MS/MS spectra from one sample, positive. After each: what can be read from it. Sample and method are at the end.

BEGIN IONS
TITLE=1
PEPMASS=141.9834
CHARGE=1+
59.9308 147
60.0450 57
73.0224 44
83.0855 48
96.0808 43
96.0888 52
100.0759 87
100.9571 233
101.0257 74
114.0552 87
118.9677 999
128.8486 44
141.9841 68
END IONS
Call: Not annotated. Retention time: 8.1 min.

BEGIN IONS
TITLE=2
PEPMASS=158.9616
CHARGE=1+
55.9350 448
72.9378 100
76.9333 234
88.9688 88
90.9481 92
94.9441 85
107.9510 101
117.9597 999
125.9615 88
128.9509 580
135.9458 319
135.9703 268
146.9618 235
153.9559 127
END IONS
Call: Reads as inorganic or metal-containing ion. Confidence 0.80. Retention time: 8.1 min.

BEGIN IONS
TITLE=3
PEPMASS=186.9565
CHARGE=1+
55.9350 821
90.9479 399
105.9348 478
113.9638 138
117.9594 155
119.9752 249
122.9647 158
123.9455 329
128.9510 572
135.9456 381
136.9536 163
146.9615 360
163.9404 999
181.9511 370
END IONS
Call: Reads as inorganic or metal-containing ion. Confidence 0.80. Retention time: 8.3 min.

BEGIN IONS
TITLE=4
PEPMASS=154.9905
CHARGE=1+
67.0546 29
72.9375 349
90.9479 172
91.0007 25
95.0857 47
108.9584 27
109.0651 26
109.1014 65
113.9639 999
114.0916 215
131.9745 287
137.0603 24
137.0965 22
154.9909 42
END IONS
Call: Probably not a sample metabolite as such: iron adduct ion, FeC4H7N2O+. Confidence 0.96. Retention time: 8.5 min.

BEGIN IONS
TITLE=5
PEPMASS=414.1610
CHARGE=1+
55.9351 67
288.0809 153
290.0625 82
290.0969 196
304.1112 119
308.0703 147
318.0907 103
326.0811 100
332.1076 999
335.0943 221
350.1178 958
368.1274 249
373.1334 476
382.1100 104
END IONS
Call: Unknown. Retention time: 8.5 min.

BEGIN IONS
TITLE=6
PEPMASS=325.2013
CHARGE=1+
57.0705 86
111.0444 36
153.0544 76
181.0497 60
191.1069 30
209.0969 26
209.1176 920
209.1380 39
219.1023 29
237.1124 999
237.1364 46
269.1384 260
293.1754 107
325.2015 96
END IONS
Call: Likely formula C18H28O5 ([M+H]+, ion C18H29O5+). Confidence 0.83. Retention time: 8.6 min.
Annotated peaks: 57.0705 = C4H9+ | 153.0544 = C8H9O3+ | 181.0497 = C9H9O4+ | 209.1176 = C12H17O3+ | 237.1124 = C13H17O4+ (loss of C5H12O) | 269.1384 = C14H21O5+ (loss of C4H8) | 293.1754 = C17H25O4+ (loss of CH4O) | 325.2015 = C18H29O5+ (precursor)

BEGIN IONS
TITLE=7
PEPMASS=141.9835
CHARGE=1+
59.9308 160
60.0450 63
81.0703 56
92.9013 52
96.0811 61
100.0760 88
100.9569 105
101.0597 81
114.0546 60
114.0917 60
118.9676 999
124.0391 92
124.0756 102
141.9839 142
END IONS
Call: Unassigned. Retention time: 8.6 min.

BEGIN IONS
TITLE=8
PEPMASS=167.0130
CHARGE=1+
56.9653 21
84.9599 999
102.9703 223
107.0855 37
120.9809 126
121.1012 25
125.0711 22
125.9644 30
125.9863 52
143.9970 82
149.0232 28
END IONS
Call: Reads as inorganic or metal-containing ion. Confidence 0.80. Retention time: 8.8 min.

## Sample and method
Source: Mus musculus
Instrument: Q Exactive
Study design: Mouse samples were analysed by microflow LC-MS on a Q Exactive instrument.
Preparation in this study: Microflow LC on a Q Exactive.
Method: microflow LC, Q Exactive
Dataset: 07192021 samples QE data
MassIVE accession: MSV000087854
